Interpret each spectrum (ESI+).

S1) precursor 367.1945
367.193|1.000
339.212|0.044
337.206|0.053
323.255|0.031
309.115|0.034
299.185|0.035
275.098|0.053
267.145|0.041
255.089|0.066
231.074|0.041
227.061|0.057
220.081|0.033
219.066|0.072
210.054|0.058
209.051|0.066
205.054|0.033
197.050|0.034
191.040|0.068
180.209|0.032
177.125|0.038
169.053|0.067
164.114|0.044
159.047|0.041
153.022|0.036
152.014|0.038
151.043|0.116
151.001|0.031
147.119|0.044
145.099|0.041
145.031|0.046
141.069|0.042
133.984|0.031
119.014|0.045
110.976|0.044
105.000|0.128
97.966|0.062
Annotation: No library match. No confident formula. Neutral losses: C8H13NO5 to 164.114. Low-mass fragments fit 141.069 C11H9+. Observed at 652 s.

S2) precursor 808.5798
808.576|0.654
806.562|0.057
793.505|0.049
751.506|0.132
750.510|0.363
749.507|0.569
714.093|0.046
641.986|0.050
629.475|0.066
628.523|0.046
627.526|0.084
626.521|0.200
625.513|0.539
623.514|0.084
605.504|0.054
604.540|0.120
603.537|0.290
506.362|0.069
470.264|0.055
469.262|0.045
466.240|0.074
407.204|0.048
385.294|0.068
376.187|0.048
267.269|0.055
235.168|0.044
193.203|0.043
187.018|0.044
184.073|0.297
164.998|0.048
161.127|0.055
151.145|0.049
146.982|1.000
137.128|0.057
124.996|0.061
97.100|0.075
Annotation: Ion formula C44H84NNaO8P+; adduct and structure open. Class: Glycerophospholipids. Confidence 0.95. Observed at 660 s.
Fragment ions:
808.576 precursor
751.506 C40H75NNaO8P+•
750.510 C41H76NaO8P+•
749.507 C41H75NaO8P+ (C3H9N lost)
506.362 C26H53NO6P+
267.269 C18H35O+
235.168 C15H23O2+
146.982 C2H5NaO4P+
97.100 C7H13+

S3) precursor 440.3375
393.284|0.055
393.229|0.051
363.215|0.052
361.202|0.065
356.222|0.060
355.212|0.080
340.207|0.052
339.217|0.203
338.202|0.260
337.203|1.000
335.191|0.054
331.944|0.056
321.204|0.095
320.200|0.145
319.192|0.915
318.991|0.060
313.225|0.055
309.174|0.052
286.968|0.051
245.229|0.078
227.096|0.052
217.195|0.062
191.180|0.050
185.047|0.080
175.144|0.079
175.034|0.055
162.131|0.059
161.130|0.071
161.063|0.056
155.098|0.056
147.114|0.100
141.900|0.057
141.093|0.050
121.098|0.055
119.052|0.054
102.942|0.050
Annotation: Ion formula probably C25H46NO5+. Some main peaks are unassigned, so the spectrum may be mixed. Observed at 662 s.

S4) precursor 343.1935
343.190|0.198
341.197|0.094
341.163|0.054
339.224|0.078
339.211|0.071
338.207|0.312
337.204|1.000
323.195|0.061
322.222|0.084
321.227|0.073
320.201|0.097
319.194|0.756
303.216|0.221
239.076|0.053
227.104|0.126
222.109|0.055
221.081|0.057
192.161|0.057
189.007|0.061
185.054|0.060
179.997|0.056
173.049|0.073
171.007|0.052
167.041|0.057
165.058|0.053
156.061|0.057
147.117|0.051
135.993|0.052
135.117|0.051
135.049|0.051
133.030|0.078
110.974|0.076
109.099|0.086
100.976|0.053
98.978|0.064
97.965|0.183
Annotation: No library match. No confident formula. Low-mass fragments fit 147.117 C11H15+, 135.117 C10H15+. Observed at 663 s.

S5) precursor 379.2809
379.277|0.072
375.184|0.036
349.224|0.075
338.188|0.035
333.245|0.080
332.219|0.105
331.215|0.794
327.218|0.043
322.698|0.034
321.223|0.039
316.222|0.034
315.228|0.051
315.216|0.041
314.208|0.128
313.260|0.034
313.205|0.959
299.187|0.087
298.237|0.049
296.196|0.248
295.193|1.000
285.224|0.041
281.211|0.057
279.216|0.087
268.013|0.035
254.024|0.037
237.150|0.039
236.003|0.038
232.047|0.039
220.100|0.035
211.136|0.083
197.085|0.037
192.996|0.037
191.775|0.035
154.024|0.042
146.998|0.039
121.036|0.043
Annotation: Ion formula C21H40NaO4+; adduct and structure open. This ion alone may not settle the call. Some main peaks are unassigned, so the spectrum may be mixed. Observed at 679 s.

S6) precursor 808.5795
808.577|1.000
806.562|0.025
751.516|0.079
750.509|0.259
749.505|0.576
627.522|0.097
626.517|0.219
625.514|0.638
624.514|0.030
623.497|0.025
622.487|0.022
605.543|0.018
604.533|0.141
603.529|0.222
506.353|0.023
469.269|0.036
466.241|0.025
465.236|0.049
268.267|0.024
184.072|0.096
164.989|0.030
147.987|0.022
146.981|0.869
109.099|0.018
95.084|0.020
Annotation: Ion formula C44H84NNaO8P+; adduct and structure open. Class: Glycerophospholipids. Confidence 0.95. Observed at 692 s.
Fragment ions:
808.577 precursor
749.505 C41H75NaO8P+ (C3H9N lost)
465.236 C23H39NaO6P+
146.981 C2H5NaO4P+

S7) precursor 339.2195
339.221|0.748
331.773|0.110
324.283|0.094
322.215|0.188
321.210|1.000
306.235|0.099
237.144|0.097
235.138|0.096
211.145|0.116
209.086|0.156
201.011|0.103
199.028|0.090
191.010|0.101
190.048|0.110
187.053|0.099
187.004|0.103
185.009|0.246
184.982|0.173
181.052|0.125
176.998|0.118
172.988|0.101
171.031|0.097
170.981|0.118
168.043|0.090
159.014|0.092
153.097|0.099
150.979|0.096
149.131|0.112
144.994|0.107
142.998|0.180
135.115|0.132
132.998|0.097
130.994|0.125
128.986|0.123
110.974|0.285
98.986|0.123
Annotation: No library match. Tentative formulas, best first: C16H35O5S+ (46% of fragment height). Neutral losses: H2O to 321.210. Observed at 693 s.

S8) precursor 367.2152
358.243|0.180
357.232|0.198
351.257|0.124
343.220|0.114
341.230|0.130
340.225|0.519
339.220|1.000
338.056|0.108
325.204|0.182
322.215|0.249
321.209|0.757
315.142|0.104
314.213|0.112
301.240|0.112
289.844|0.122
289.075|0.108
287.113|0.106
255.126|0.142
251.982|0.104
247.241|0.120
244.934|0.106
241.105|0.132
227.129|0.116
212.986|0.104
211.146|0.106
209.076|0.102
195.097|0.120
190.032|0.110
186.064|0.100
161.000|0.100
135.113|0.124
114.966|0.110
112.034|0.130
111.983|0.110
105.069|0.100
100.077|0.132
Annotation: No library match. No confident formula. Neutral losses: CO to 339.220, C2H2O to 325.204, CH2O2 to 321.209. Low-mass fragments fit 105.069 C8H9+, 100.077 C5H10NO+. Observed at 702 s.

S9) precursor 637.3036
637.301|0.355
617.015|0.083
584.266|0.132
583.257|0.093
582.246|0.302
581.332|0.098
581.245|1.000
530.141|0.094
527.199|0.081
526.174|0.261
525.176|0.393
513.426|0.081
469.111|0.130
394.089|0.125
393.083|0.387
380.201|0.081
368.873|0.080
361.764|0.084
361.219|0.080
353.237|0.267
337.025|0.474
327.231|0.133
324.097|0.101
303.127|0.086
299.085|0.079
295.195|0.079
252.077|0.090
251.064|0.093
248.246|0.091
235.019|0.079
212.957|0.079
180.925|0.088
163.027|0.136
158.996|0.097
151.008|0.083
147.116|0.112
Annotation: Ion formula probably C23H46N6NaO13+. A better scan would help confirm this. Confidence 0.71. Observed at 704 s.
Chance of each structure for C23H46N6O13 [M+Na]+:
Neomycin, NCC1OC(OC2C(CO)OC(OC3C(O)C(N)CC(N)C3OC3OC(CN)C(O)C(O)C3N)C2O)C(N)C(O)C1O 0.17
something else 0.83
Fragment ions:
637.301 precursor
525.176 C15H30N6NaO13+
469.111 C11H22N6NaO13+
353.237 C14H33N4O6+
295.195 C11H27N4O5+
147.116 C11H15+

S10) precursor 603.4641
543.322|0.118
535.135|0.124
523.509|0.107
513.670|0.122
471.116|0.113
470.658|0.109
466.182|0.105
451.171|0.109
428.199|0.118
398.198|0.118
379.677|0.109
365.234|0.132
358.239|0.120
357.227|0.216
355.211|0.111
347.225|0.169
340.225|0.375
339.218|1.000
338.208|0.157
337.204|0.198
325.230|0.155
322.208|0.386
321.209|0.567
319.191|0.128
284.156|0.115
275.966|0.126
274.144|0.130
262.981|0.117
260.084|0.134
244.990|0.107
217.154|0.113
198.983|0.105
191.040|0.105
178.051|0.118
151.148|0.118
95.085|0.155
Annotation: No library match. No confident formula. Neutral losses: SO3 to 523.509. Low-mass fragments fit 151.148 C11H19+. Observed at 706 s.

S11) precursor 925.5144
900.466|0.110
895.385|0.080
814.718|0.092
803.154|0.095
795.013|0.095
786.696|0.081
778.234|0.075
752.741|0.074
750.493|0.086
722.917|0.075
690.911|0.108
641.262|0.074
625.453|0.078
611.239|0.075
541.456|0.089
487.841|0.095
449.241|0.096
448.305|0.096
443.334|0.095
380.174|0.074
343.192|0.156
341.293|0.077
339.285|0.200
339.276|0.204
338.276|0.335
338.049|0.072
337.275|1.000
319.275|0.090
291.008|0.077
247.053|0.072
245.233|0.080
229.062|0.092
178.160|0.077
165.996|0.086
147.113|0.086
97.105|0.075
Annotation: Likely CCCCCC=CCC=CCCCCCCCC(=O)OCC(O)COP(=O)(O)OCC(O)COP(=O)(O)OCC(O)COC(=O)CCCCCCCC=CCC=CCCCCC or a close isomer (C45H82O15P2, [M+H]+). A better scan would help confirm this. Confidence 0.71. Observed at 720 s.
Chance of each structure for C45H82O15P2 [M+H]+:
CCCCCC=CCC=CCCCCCCCC(=O)OCC(O)COP(=O)(O)OCC(O)COP(=O)(O)OCC(O)COC(=O)CCCCCCCC=CCC=CCCCCC 0.30
DLCL 36:4, CCCCCC=CC=CCCCCCCCCC(=O)OCC(O)COP(=O)(O)OCC(O)COP(=O)(O)OCC(O)COC(=O)CCCCCCCCC=CC=CCCCCC 0.03
CCC=CC=CC=CCCCCCCCCCC(=O)OCC(O)COP(=O)(O)OCC(O)COP(=O)(O)OCC(O)COC(=O)CCCCCCCCCC=CCCCCCC 0.03
CCCCCC=CCC=CCC=CCCCCC(=O)OCC(O)COP(=O)(O)OCC(O)COP(=O)(O)OCC(O)COC(=O)CCCCCCCC=CCCCCCCCC 0.03
something else 0.61
Fragment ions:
541.456 C36H61O3+
443.334 C25H47O6+
229.062 C10H14O4P+

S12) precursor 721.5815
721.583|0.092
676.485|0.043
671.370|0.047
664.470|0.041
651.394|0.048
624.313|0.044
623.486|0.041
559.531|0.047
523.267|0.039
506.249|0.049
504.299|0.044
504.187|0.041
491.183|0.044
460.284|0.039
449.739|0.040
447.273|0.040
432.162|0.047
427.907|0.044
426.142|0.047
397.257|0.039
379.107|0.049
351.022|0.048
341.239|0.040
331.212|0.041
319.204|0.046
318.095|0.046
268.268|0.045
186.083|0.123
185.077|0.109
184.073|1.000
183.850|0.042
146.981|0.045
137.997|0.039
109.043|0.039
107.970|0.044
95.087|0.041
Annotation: Ion C39H82N2O7P+, likely [M+H]+ of C39H81N2O7P; structure open. A better scan would help confirm this. Confidence 0.71. Observed at 732 s.
Fragment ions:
721.583 precursor
623.486 C36H68N2O4P+ (C3H14O3 lost)
184.073 C5H15NO4P+

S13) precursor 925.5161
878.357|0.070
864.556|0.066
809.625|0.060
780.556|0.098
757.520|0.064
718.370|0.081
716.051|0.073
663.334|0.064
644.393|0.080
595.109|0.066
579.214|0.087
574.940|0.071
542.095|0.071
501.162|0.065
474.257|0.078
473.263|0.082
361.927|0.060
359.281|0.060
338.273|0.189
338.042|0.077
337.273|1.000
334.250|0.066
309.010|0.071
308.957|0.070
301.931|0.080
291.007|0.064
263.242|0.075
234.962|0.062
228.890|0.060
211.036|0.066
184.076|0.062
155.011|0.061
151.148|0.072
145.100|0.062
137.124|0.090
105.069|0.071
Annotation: [M+H]+ of C45H82O15P2; a weak lead is CCCCCC=CCC=CCCCCCCCC(=O)OCC(O)COP(=O)(O)OCC(O)COP(=O)(O)OCC(O)COC(=O)CCCCCCCC=CCC=CCCCCC or something close to it. Class: Glycerophospholipids. Confidence 0.59. Observed at 750 s.
Chance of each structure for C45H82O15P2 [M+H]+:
CCCCCC=CCC=CCCCCCCCC(=O)OCC(O)COP(=O)(O)OCC(O)COP(=O)(O)OCC(O)COC(=O)CCCCCCCC=CCC=CCCCCC 0.45
something else 0.55
Fragment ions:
757.520 C38H78O12P+
473.263 C24H42O7P+
337.273 C21H37O3+
308.957 C8H7O9P2+
234.962 C6H4O8P+
211.036 C6H12O6P+
155.011 C3H8O5P+
151.148 C11H19+
145.100 C11H13+
105.069 C8H9+

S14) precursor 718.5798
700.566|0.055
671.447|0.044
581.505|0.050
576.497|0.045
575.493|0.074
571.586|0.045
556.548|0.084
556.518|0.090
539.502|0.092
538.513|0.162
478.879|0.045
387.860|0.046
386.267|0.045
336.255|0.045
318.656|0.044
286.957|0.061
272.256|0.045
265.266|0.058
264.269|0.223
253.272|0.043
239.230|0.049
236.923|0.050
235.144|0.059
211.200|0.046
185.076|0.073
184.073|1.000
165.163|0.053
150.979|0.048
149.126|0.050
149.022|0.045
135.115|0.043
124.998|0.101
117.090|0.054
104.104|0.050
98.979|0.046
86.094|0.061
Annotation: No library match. No confident formula. Neutral losses: C6H12O6 to 538.513. Low-mass fragments fit 165.163 C12H21+. Observed at 776 s.

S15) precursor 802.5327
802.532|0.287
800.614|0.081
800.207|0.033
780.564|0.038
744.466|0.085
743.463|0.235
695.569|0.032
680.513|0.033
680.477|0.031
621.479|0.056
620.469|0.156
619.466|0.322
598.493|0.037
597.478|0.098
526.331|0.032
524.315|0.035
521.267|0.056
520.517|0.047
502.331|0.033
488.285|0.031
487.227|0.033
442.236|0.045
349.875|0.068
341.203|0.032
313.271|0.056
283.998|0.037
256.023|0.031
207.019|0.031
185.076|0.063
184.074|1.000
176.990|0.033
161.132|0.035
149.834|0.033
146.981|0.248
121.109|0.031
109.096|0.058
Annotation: Ion formula probably C44H78NNaO8P+. Class: Glycerophospholipids. Confidence 0.76. Observed at 780 s.
Fragment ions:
802.532 precursor
743.463 C41H69NaO8P+ (C3H9N lost)
521.267 C28H42O7P+
313.271 C19H37O3+
146.981 C2H5NaO4P+

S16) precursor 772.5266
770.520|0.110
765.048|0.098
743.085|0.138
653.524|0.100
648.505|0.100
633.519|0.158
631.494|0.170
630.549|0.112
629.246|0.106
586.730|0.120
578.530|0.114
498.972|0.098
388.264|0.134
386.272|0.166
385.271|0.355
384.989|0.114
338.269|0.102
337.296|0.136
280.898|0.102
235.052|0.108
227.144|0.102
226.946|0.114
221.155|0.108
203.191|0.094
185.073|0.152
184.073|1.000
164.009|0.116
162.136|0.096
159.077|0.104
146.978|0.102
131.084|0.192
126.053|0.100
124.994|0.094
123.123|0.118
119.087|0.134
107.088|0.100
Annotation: Ion formula probably C45H75NO7P+. Observed at 782 s.
Fragment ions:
578.530 C40H68NO+
388.264 C27H34NO+
338.269 C20H36NO3+
227.144 C16H19O+
184.073 C5H15NO4P+
164.009 C4H7NO4P+
131.084 C10H11+
126.053 C6H8NO2+

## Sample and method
Source: Mus musculus
Mass spectrometer: maXis
Preparation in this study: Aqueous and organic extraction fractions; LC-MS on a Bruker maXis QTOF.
Extract: aqueous
Study: Mouse dataset
Tags: Mouse
